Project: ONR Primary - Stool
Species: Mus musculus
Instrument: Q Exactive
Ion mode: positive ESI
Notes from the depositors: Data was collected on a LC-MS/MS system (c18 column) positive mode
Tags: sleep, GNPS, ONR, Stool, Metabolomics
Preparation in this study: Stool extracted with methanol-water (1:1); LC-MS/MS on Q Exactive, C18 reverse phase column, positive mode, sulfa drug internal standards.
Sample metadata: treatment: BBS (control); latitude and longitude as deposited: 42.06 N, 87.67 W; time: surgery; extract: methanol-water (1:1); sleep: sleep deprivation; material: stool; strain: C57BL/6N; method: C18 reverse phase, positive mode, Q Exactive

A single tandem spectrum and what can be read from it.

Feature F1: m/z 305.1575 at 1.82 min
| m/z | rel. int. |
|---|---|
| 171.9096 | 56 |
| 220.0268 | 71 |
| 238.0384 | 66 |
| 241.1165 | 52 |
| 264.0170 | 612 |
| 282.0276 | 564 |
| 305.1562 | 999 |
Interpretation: Ion formula C12H26NaO7+; adduct and structure open. This ion alone may not settle the call. Some main peaks are unassigned, so the spectrum may be mixed.
